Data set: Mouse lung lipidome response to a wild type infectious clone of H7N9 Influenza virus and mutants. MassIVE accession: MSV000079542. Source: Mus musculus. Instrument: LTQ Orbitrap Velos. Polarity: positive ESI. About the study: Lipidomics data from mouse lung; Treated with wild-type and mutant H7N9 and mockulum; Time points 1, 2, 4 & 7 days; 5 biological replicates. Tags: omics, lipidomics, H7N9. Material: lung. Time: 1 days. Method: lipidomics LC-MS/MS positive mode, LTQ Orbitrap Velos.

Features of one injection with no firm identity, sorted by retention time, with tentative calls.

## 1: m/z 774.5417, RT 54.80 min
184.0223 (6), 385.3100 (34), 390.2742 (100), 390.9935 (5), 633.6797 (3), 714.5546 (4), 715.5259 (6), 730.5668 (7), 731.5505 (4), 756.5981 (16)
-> Ion formula probably C45H77NO7P+. A better scan would help confirm this.

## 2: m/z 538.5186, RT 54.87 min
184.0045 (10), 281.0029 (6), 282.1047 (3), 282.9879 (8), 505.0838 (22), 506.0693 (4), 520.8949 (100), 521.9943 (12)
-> Ion formula probably C34H68NO3+. A better scan would help confirm this. Much of the strong signal is not assigned to this ion.

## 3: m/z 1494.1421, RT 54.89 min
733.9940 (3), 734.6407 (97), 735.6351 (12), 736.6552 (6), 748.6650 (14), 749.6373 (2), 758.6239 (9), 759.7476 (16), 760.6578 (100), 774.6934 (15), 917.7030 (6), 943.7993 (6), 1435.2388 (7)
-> Ion formula probably C80H164N2NaO16P2+. This ion alone may not settle the call. Much of the strong signal is not assigned to this ion.

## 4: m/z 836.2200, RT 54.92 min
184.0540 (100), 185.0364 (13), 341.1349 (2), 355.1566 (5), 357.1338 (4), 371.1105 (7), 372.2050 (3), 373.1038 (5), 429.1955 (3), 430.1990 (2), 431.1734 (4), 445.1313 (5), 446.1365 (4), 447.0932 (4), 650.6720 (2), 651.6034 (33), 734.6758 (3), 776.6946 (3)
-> Reads as siloxane background ion. A better scan would help confirm this. Estimated probability 0.93.

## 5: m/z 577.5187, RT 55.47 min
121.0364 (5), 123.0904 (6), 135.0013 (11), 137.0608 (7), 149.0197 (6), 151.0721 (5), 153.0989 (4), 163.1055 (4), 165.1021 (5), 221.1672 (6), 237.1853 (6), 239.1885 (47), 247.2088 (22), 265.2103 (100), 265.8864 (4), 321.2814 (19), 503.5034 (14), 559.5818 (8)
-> Ion formula C37H69O4+; adduct and structure open. A better scan would help confirm this.

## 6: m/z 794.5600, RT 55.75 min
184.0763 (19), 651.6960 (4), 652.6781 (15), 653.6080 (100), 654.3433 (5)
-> Ion formula probably C45H79NO8P+. What was isolated is the M+2 isotope of that ion.

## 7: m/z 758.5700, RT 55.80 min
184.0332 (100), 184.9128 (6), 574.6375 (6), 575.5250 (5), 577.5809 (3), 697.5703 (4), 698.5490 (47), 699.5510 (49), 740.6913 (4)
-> Ion formula probably C42H81NO8P+. A better scan would help confirm this.

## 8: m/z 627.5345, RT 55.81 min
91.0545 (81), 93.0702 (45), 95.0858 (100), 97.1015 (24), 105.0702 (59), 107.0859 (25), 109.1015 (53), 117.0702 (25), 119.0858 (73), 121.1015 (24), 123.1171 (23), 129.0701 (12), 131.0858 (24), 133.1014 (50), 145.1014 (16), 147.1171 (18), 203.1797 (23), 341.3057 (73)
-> Ion formula probably C41H71O4+.
Assigned peaks: m/z 91.0545 C7H7+; m/z 93.0702 C7H9+; m/z 95.0858 C7H11+; m/z 97.1015 C7H13+; m/z 105.0702 C8H9+; m/z 107.0859 C8H11+; m/z 109.1015 C8H13+; m/z 117.0702 C9H9+; m/z 119.0858 C9H11+; m/z 121.1015 C9H13+; m/z 123.1171 C9H15+; m/z 129.0701 C10H9+; m/z 131.0858 C10H11+; m/z 133.1014 C10H13+; m/z 145.1014 C11H13+; m/z 147.1171 C11H15+; m/z 203.1797 C15H23+; m/z 341.3057 C21H41O3+

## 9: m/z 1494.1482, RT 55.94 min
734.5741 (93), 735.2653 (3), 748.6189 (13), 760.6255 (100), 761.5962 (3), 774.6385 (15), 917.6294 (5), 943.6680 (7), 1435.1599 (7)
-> Ion formula probably C80H164N2NaO16P2+. This ion alone may not settle the call. Much of the strong signal is not assigned to this ion.

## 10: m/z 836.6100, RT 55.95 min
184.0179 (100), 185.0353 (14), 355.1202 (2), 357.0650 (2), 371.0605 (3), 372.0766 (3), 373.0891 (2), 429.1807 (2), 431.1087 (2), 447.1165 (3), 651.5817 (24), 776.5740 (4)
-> Ion formula probably C44H86NO13+. A better scan would help confirm this. Much of the strong signal is not assigned to this ion.

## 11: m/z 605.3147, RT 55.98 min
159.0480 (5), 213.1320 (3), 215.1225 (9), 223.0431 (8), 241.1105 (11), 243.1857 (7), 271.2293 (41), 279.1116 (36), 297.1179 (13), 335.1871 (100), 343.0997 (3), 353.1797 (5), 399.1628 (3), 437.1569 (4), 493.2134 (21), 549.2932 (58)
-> Ion formula C33H51O6P2+; adduct and structure open. A better scan would help confirm this.

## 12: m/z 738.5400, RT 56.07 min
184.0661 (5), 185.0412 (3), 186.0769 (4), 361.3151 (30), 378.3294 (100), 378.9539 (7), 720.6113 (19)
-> C42H77NO7P+; most likely C42H76NO7P as [M+H]+. No structure assigned. Class: Glycerophospholipids. A better scan would help confirm this. Estimated probability 0.82.

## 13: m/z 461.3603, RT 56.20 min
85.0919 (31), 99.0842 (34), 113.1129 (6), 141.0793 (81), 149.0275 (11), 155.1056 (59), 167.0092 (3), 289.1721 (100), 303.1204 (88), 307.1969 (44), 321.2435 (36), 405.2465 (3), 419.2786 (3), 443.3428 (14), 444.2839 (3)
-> Ion formula probably C29H49O4+. A better scan would help confirm this. Much of the strong signal is not assigned to this ion.

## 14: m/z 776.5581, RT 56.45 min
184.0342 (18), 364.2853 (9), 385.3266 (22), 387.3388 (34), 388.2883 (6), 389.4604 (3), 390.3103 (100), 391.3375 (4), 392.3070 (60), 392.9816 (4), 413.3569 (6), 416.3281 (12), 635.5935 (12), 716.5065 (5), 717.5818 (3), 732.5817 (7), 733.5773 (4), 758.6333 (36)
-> Ion formula probably C45H79NO7P+.

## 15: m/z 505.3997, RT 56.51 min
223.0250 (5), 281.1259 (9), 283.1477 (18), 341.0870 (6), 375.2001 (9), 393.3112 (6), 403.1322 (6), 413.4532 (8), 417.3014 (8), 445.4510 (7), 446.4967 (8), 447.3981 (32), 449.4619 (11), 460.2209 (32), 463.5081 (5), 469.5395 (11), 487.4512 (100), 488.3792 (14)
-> Ion formula probably C30H53N2O4+. A better scan would help confirm this.

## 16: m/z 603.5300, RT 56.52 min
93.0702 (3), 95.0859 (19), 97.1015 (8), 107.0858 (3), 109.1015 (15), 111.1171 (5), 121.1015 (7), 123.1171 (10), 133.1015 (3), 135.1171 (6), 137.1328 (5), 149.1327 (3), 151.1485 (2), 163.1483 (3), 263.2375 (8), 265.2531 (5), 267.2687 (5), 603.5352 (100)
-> Low-mass fragments fit 163.1483 C12H19+, 151.1485 C11H19+, 149.1327 C11H17+, 137.1328 C10H17+, 135.1171 C10H15+, 133.1015 C10H13+, 123.1171 C9H15+, 121.1015 C9H13+, 111.1171 C8H15+, 109.1015 C8H13+, 107.0858 C8H11+, 97.1015 C7H13+, 95.0859 C7H11+, 93.0702 C7H9+.

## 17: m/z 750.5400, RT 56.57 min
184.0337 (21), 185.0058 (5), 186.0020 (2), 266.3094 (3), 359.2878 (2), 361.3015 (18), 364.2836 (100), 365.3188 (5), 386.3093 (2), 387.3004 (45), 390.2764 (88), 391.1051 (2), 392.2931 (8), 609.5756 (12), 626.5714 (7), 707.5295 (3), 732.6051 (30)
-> Ion formula probably C43H77NO7P+. A better scan would help confirm this.

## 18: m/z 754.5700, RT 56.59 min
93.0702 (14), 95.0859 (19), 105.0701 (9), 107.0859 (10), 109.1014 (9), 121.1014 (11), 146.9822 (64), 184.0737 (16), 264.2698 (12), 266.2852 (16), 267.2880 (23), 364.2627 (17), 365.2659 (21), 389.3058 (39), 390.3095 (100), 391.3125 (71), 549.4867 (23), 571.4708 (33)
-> Tentative formulas, best first: C41H82NNaO7P+, score 0.16. Low-mass fragments fit 121.1014 C9H13+, 109.1014 C8H13+, 107.0859 C8H11+, 105.0701 C8H9+, 95.0859 C7H11+, 93.0702 C7H9+.

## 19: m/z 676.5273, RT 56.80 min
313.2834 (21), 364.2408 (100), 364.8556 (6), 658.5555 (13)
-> Ion formula probably C37H75NO7P+. Class: Glycerophospholipids. A better scan would help confirm this. Estimated probability 0.86.

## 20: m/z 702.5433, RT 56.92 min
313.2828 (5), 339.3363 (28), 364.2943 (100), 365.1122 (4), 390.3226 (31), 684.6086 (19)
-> Ion formula C39H77NO7P+; adduct and structure open. A better scan would help confirm this.

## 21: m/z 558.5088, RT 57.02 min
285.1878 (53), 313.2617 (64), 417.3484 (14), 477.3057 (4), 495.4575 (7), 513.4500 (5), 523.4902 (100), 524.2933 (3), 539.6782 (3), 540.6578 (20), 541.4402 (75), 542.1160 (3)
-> Ion formula probably C33H68NO5+. A better scan would help confirm this. Much of the strong signal is not assigned to this ion.

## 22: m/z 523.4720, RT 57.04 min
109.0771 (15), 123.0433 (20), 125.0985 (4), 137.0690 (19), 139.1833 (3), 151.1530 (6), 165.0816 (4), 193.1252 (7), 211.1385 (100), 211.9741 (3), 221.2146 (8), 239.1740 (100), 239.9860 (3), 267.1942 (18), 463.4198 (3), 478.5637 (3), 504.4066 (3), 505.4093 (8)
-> Ion formula C33H63O4+; adduct and structure open. A better scan would help confirm this.

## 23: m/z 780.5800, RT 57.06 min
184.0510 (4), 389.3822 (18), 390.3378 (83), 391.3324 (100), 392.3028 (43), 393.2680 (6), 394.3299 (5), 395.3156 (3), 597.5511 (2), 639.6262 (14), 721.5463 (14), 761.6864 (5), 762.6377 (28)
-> Ion formula probably C45H81NO7P+. What was isolated is the M+2 isotope of that ion.

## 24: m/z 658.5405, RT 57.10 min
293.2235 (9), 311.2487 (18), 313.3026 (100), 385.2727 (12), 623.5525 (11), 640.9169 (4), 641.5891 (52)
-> Ion formula C41H72NO5+; adduct and structure open. A better scan would help confirm this. Much of the strong signal is not assigned to this ion.

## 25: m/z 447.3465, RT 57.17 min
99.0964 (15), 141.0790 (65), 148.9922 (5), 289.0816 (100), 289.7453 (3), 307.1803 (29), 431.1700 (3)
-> Ion formula probably C28H47O4+. A better scan would help confirm this. Much of the strong signal is not assigned to this ion.
